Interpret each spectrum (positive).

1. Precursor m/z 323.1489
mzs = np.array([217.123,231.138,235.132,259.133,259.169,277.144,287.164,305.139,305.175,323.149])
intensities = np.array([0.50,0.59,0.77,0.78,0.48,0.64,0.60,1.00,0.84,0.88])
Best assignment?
C17H23O6+; most likely C17H22O6 as [M+H]+. No structure assigned. (p = 0.90). It comes off at 6.2 min.
Fragment ions: 323.149 = C17H23O6+ precursor; 305.139 = C17H21O5+ loss of H2O; 277.144 = C16H21O4+ loss of CH2O2; 259.133 = C16H19O3+ loss of CH2O2 + H2O; 235.132 = C14H19O3+ loss of C3H4O3; 231.138 = C15H19O2+ loss of C2H4O4; 217.123 = C14H17O2+ loss of C3H6O4

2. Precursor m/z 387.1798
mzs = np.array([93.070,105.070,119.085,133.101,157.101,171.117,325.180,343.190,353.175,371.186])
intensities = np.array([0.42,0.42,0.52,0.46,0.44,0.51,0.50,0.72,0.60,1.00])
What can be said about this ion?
Composition C22H27O6+; not identified further. A better scan would help confirm this. (p = 0.96). It comes off at 7.4 min.
Fragment ions: 343.190 = C21H27O4+ loss of CO2; 325.180 = C21H25O3+ loss of CH2O3; 171.117 = C13H15+; 157.101 = C12H13+; 119.085 = C9H11+; 105.070 = C8H9+; 93.070 = C7H9+

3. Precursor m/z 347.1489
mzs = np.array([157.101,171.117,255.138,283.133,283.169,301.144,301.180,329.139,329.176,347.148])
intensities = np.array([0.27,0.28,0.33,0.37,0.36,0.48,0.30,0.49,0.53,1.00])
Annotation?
C19H23O6+; most likely C19H22O6 as [M+H]+. No structure assigned. (p = 0.77). It comes off at 6.1 min.
Chance of each structure for C19H22O6 [M+H]+: Gibberellic acid, C=C1CC23CC1(O)CCC2C12C=CC(O)C(C)(C(=O)O1)C2C3C(=O)O 0.17; Ponalactone A, CC(C)C1OC(=O)C=C2C1=CC1OC(=O)C3(C)C(O)C4OC4C2(C)C13 0.06; none of these 0.77
Fragment ions: 347.148 = C19H23O6+ precursor; 329.139 = C19H21O5+ loss of H2O; 301.144 = C18H21O4+ loss of CH2O2; 283.133 = C18H19O3+ loss of CH2O2 + H2O; 255.138 = C17H19O2+ loss of C2H4O4; 171.117 = C13H15+ loss of C6H8O6; 157.101 = C12H13+ loss of C7H10O6

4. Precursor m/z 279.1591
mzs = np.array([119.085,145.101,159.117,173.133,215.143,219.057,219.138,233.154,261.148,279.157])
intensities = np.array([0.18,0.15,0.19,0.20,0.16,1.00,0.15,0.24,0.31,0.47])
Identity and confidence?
C16H23O4+; most likely C16H22O4 as [M+H]+. No structure assigned. (p = 0.96). It comes off at 7.3 min.
Fragment ions: 279.157 = C16H23O4+ precursor; 261.148 = C16H21O3+ loss of H2O; 233.154 = C15H21O2+ loss of CH2O2; 219.138 = C14H19O2+ loss of C2H4O2; 215.143 = C15H19O+ loss of CH2O2 + H2O; 173.133 = C13H17+ loss of C3H6O4; 159.117 = C12H15+ loss of C4H8O4; 119.085 = C9H11+ loss of C7H12O4

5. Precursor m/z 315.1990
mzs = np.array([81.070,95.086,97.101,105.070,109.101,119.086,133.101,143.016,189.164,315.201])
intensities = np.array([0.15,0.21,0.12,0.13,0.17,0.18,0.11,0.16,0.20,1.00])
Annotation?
Formula candidates: C17H31O3S+ (92% of fragment height). Under C17H31O3S+: peaks explained: 189.164 C14H21+, 143.016 C6H7O2S+, 119.086 C9H11+, 109.101 C8H13+, 105.070 C8H9+, 97.101 C7H13+, 95.086 C7H11+, 81.070 C6H9+. It comes off at 6.2 min.

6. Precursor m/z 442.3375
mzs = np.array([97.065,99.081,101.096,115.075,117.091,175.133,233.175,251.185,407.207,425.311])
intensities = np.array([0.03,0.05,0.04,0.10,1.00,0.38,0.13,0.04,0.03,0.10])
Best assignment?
Likely PPG (7), CC(O)COC(C)COC(C)COC(C)COC(C)COC(C)COC(C)CO (C21H44O8, [M+NH4]+). Likely class: Organooxygen compounds. (p = 0.74). It comes off at 7.1 min.
Chance of each structure for C21H44O8 [M+NH4]+: PPG (7), CC(O)COC(C)COC(C)COC(C)COC(C)COC(C)COC(C)CO 0.74; CC(O)COCC(C)OCC(C)OCC(C)OCC(C)OCC(C)OCC(C)O 0.04; none of these 0.22
Fragment ions: 425.311 = C21H45O8+ loss of NH3; 233.175 = C12H25O4+; 175.133 = C9H19O3+; 117.091 = C6H13O2+; 115.075 = C6H11O2+; 99.081 = C6H11O+

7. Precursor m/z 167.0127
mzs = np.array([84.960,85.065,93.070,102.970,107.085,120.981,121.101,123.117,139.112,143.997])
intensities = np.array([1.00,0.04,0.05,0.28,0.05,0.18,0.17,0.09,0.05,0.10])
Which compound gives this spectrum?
No confident match or formula. It comes off at 7.4 min.

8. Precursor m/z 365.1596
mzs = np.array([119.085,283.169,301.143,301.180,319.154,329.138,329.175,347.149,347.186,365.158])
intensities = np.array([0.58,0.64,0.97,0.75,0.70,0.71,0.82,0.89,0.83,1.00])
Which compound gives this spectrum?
C19H25O7+; most likely C19H24O7 as [M+H]+. No structure assigned. (p = 0.86). It comes off at 6.5 min.
Fragment ions: 365.158 = C19H25O7+ precursor; 347.149 = C19H23O6+ loss of H2O; 329.138 = C19H21O5+ loss of 2 H2O; 319.154 = C18H23O5+ loss of CH2O2; 301.143 = C18H21O4+ loss of CH2O2 + H2O; 119.085 = C9H11+

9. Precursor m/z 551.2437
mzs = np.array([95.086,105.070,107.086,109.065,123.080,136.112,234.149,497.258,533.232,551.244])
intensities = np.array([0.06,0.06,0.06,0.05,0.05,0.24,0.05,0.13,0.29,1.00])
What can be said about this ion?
Low-mass fragments fit 136.112 C9H14N+, 123.080 C8H11O+, 109.065 C7H9O+, 107.086 C8H11+, 105.070 C8H9+, 95.086 C7H11+. Formula candidates: C29H41Cl2N2O4+ (92% of fragment height). It comes off at 7.6 min.

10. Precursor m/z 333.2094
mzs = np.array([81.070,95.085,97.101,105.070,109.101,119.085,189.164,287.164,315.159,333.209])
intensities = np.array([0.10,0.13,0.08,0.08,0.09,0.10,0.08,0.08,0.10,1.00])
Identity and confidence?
Low-mass fragments fit 119.085 C9H11+, 109.101 C8H13+, 105.070 C8H9+, 97.101 C7H13+, 95.085 C7H11+, 81.070 C6H9+. Formula candidates: C17H33O4S+ (68% of fragment height). It comes off at 6.2 min.

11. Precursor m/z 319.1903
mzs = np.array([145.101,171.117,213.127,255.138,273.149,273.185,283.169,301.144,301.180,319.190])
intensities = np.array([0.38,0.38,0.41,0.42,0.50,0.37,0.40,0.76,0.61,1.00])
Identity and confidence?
Composition C19H27O4+; not identified further. (p = 1.00). It comes off at 7.4 min.
Fragment ions: 319.190 = C19H27O4+ precursor; 301.180 = C19H25O3+ loss of H2O; 283.169 = C19H23O2+ loss of 2 H2O; 273.185 = C18H25O2+ loss of CH2O2; 273.149 = C17H21O3+ loss of C2H6O; 255.138 = C17H19O2+ loss of C2H8O2; 213.127 = C15H17O+ loss of C4H10O3; 171.117 = C13H15+ loss of C6H12O4

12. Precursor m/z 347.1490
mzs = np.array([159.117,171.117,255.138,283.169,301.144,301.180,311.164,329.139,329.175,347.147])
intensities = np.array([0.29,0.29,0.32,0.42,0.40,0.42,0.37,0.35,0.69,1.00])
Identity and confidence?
C19H23O6+; most likely C19H22O6 as [M+H]+. No structure assigned. (p = 0.92). It comes off at 6.5 min.
Fragment ions: 347.147 = C19H23O6+ precursor; 329.139 = C19H21O5+ loss of H2O; 301.144 = C18H21O4+ loss of CH2O2; 255.138 = C17H19O2+ loss of C2H4O4; 171.117 = C13H15+ loss of C6H8O6; 159.117 = C12H15+ loss of C7H8O6

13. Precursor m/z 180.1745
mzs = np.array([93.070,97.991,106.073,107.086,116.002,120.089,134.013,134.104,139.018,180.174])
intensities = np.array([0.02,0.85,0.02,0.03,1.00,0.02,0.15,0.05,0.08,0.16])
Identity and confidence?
Composition C12H22N+; not identified further. A better scan would help confirm this. Some main peaks are unassigned, so the spectrum may be mixed. It comes off at 7.4 min.

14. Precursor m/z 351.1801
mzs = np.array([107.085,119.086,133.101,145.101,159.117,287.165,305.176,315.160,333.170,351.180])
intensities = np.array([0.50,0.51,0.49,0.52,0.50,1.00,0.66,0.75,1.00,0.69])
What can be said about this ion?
C19H27O6+; most likely C19H26O6 as [M+H]+. No structure assigned. (p = 0.90). It comes off at 7.4 min.
Fragment ions: 351.180 = C19H27O6+ precursor; 333.170 = C19H25O5+ loss of H2O; 315.160 = C19H23O4+ loss of 2 H2O; 305.176 = C18H25O4+ loss of CH2O2; 159.117 = C12H15+ loss of C7H12O6; 119.086 = C9H11+; 107.085 = C8H11+

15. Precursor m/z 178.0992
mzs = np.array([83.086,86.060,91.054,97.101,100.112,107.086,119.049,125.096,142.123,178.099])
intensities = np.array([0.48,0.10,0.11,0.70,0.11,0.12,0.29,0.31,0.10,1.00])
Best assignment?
[M+H]+ of C8H16ClNO; best candidate, uncertain: 8-chlorooctanamide, NC(=O)CCCCCCCCl. (p = 0.62). It comes off at 6.7 min.
Chance of each structure for C8H16ClNO [M+H]+: 8-chlorooctanamide, NC(=O)CCCCCCCCl 0.62; none of these 0.38
Fragment ions: 178.099 = C8H17ClNO+ precursor; 142.123 = C8H16NO+ loss of HCl; 100.112 = C6H14N+ loss of C2H3ClO; 97.101 = C7H13+ loss of CH4ClNO; 86.060 = C4H8NO+ loss of C4H9Cl; 83.086 = C6H11+ loss of C2H6ClNO

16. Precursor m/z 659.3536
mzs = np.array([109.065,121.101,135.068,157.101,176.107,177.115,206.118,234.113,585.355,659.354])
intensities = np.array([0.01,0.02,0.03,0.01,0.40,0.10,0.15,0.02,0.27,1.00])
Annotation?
Losses from the precursor: C2H2O3 to 585.355. Formula candidates: C35H51N2O10+ (91% of fragment height). It comes off at 6.2 min.

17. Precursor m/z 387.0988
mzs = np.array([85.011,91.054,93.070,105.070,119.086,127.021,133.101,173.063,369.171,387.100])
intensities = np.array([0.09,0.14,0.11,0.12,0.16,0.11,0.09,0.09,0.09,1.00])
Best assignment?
Low-mass fragments fit 119.086 C9H11+, 105.070 C8H9+, 93.070 C7H9+, 91.054 C7H7+. Often a marker: 91.054 (benzyl or tropylium); isomers are possible. Formula candidates: C17H20N2NaO5S+ (90% of fragment height). It comes off at 6.4 min.

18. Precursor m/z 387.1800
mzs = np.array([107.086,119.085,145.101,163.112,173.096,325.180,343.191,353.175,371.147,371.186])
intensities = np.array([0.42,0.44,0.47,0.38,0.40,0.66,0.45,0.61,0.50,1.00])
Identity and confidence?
Composition C22H27O6+; not identified further. A better scan would help confirm this. (p = 0.97). It comes off at 6.8 min.
Fragment ions: 343.191 = C21H27O4+ loss of CO2; 325.180 = C21H25O3+ loss of CH2O3; 173.096 = C12H13O+; 163.112 = C11H15O+; 119.085 = C9H11+; 107.086 = C8H11+

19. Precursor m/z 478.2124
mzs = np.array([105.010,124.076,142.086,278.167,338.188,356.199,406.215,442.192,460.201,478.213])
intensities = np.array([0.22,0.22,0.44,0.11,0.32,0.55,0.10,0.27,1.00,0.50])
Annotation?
Losses from the precursor: H2O to 460.201, 2 H2O to 442.192. Low-mass fragments fit 142.086 C7H12NO2+, 124.076 C7H10NO+. It comes off at 6.2 min.

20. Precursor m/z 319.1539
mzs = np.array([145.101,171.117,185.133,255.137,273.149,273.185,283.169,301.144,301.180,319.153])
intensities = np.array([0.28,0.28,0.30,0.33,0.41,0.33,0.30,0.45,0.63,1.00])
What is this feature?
Composition C18H23O5+; not identified further. (p = 1.00). It comes off at 7.2 min.
Fragment ions: 319.153 = C18H23O5+ precursor; 301.144 = C18H21O4+ loss of H2O; 273.149 = C17H21O3+ loss of CH2O2; 255.137 = C17H19O2+ loss of CH2O2 + H2O; 185.133 = C14H17+ loss of C4H6O5; 171.117 = C13H15+ loss of C5H8O5

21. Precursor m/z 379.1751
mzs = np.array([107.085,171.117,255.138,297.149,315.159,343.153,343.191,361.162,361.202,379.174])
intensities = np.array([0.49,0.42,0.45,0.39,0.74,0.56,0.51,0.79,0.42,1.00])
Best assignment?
C20H27O7+; most likely C20H26O7 as [M+H]+. No structure assigned. (p = 0.94). It comes off at 7.2 min.
Fragment ions: 379.174 = C20H27O7+ precursor; 343.153 = C20H23O5+ loss of 2 H2O; 315.159 = C19H23O4+ loss of CH2O2 + H2O; 297.149 = C19H21O3+ loss of CH6O4; 255.138 = C17H19O2+ loss of C3H8O5; 171.117 = C13H15+; 107.085 = C8H11+

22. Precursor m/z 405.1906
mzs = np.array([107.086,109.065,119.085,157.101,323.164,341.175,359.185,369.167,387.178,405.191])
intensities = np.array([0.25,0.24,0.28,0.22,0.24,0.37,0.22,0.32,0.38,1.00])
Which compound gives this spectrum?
C22H29O7+; most likely C22H28O7 as [M+H]+. No structure assigned. (p = 0.88). It comes off at 7.0 min.
Fragment ions: 405.191 = C22H29O7+ precursor; 359.185 = C21H27O5+ loss of CH2O2; 341.175 = C21H25O4+ loss of CH2O2 + H2O; 323.164 = C21H23O3+ loss of CH6O4; 157.101 = C12H13+; 119.085 = C9H11+; 109.065 = C7H9O+; 107.086 = C8H11+

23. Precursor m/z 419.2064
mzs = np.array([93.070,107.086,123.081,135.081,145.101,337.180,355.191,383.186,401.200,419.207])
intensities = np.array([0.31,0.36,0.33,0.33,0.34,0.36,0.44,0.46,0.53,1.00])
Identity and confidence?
C23H31O7+; most likely C23H30O7 as [M+H]+. No structure assigned. (p = 0.77). It comes off at 6.9 min.
Fragment ions: 419.207 = C23H31O7+ precursor; 383.186 = C23H27O5+ loss of 2 H2O; 355.191 = C22H27O4+ loss of CH2O2 + H2O; 337.180 = C22H25O3+ loss of CH6O4; 135.081 = C9H11O+; 123.081 = C8H11O+; 107.086 = C8H11+; 93.070 = C7H9+

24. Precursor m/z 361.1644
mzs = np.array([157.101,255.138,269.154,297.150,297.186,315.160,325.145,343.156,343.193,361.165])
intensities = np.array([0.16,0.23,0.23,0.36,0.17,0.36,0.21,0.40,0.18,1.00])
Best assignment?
C20H25O6+; most likely C20H24O6 as [M+H]+. No structure assigned. (p = 0.86). It comes off at 6.4 min.
Fragment ions: 361.165 = C20H25O6+ precursor; 269.154 = C18H21O2+ loss of C2H4O4; 255.138 = C17H19O2+ loss of C3H6O4; 157.101 = C12H13+

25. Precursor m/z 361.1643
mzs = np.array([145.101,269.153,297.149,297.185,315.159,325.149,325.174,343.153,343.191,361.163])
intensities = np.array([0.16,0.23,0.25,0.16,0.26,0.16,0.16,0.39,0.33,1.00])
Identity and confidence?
C20H25O6+; most likely C20H24O6 as [M+H]+. No structure assigned. (p = 0.76). It comes off at 7.2 min.
Fragment ions: 361.163 = C20H25O6+ precursor; 343.153 = C20H23O5+ loss of H2O; 315.159 = C19H23O4+ loss of CH2O2; 297.149 = C19H21O3+ loss of CH2O2 + H2O; 269.153 = C18H21O2+ loss of C2H4O4

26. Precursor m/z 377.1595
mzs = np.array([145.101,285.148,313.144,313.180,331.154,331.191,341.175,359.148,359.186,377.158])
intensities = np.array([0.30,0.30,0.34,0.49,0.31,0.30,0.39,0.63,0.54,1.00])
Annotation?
C20H25O7+; most likely C20H24O7 as [M+H]+. No structure assigned. (p = 0.88). It comes off at 6.9 min.
Fragment ions: 377.158 = C20H25O7+ precursor; 359.148 = C20H23O6+ loss of H2O; 331.154 = C19H23O5+ loss of CH2O2; 313.144 = C19H21O4+ loss of CH2O2 + H2O; 285.148 = C18H21O3+ loss of C2H4O4

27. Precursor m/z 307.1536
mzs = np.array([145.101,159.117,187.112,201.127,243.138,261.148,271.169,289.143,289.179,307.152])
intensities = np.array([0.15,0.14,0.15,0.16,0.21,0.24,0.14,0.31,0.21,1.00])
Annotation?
Losses from the precursor: H2O to 289.143, CH2O2 to 261.148, CH2O2 + H2O to 243.138. Low-mass fragments fit 159.117 C12H15+. It comes off at 6.4 min.

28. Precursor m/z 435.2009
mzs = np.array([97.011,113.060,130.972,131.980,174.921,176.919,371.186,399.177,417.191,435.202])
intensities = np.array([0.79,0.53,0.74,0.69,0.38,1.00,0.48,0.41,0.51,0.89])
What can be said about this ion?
Composition C23H31O8+; not identified further. (p = 0.90). It comes off at 6.7 min.
Fragment ions: 435.202 = C23H31O8+ precursor; 417.191 = C23H29O7+ loss of H2O; 371.186 = C22H27O5+ loss of CH2O2 + H2O; 113.060 = C6H9O2+

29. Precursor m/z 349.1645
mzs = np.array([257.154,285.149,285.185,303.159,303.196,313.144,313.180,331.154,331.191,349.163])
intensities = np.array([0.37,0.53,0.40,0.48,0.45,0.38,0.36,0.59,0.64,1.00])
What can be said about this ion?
C19H25O6+; most likely C19H24O6 as [M+H]+. No structure assigned. (p = 0.88). It comes off at 7.2 min.
Fragment ions: 349.163 = C19H25O6+ precursor; 331.154 = C19H23O5+ loss of H2O; 313.144 = C19H21O4+ loss of 2 H2O; 303.159 = C18H23O4+ loss of CH2O2; 285.149 = C18H21O3+ loss of CH2O2 + H2O; 257.154 = C17H21O2+ loss of C2H4O4

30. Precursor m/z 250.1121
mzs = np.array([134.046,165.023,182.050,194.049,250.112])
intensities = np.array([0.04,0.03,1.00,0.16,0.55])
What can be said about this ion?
[M+H]+ of C11H15N5S; best candidate, uncertain: N-(3-methylbut-2-enyl)-2-methylsulfanyl-7H-purin-6-amine, CSc1nc(NCC=C(C)C)c2[nH]cnc2n1. (p = 0.61). It comes off at 7.2 min.
Chance of each structure for C11H15N5S [M+H]+: N-(3-methylbut-2-enyl)-2-methylsulfanyl-7H-purin-6-amine, CSc1nc(NCC=C(C)C)c2[nH]cnc2n1 0.61; none of these 0.39
Fragment ions: 250.112 = C11H16N5S+ precursor; 194.049 = C7H8N5S+ loss of C4H8; 182.050 = C6H8N5S+ loss of C5H8

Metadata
Source given for the study: environmental samples
Mass spectrometer: Q Exactive
Sample metadata: extract: solid phase extraction (PPL), methanol; setting: Surface; method: C18 reverse phase, Q Exactive, positive ESI; latitude and longitude as deposited: 18.50 N, 108.50 W; material: dissolved organic matter from seawater (PPL extract)
Dataset: Lab ETNP 2017 and 2018
